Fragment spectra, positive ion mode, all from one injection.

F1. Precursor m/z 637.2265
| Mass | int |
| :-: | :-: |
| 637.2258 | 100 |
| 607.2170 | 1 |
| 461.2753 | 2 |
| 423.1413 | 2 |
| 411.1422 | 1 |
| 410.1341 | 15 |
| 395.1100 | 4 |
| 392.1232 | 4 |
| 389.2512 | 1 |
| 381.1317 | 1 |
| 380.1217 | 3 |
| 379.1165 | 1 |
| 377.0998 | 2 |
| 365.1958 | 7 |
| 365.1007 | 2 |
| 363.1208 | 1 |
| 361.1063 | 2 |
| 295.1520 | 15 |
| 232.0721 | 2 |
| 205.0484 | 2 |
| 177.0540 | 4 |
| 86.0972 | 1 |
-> Tentative composition C32H38NaO12+. Class: Furanoid lignans. RT 5.4 min.
Peaks:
- 205.0484 = C9H10NaO4+
- 232.0721 = C11H13NaO4+•
- 295.1520 = C14H24NaO5+
- 363.1208 = C20H20NaO5+
- 365.1007 = C19H18NaO6+
- 377.0998 = C20H18NaO6+
- 379.1165 = C20H20NaO6+
- 381.1317 = C20H22NaO6+
- 392.1232 = C21H21NaO6+•
- 395.1100 = C20H20NaO7+
- 410.1341 = C21H23NaO7+•
- 411.1422 = C21H24NaO7+
- 423.1413 = C22H24NaO7+
- 607.2170 = C31H36NaO11+ (loss of CH2O)
- 637.2258 = C32H38NaO12+ precursor

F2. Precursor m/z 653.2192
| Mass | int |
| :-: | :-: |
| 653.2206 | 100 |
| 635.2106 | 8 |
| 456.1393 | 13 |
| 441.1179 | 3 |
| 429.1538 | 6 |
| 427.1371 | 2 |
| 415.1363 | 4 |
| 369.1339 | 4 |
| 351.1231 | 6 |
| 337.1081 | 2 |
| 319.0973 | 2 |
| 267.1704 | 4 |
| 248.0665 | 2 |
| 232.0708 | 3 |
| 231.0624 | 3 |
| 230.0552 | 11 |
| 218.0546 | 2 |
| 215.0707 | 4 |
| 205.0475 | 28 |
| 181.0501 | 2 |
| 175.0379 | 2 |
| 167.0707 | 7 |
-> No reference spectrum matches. No confident formula. Mass differences fit H2O to 635.2106. RT 5.4 min.

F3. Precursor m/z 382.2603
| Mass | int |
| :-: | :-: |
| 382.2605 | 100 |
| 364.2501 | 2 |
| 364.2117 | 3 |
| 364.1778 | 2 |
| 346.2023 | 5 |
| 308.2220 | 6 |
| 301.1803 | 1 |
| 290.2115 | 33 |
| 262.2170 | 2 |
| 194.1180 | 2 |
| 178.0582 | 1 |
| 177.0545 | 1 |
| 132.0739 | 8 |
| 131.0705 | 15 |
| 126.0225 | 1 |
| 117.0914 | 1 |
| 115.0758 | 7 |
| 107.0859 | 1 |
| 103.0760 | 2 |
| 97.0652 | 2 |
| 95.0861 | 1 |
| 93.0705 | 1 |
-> Tentative composition C21H36NO5+. This scan alone may not settle the call. RT 5.4 min.
Peaks:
- 97.0652 = C6H9O+
- 103.0760 = C5H11O2+
- 115.0758 = C6H11O2+
- 131.0705 = C6H11O3+
- 194.1180 = C11H16NO2+
- 262.2170 = C17H28NO+
- 290.2115 = C18H28NO2+ (loss of C3H8O3)
- 308.2220 = C18H30NO3+ (loss of C3H6O2)
- 364.2501 = C21H34NO4+ (loss of H2O)
- 382.2605 = C21H36NO5+ precursor

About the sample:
Sample origin: Mus musculus
Mass spectrometer: Q Exactive
Preparation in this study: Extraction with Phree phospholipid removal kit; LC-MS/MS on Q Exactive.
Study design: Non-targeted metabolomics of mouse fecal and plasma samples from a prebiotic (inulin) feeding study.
This injection: extract: Phree phospholipid removal kit; treatment: inulin prebiotic
Dataset: Plasma and Fecal Samples
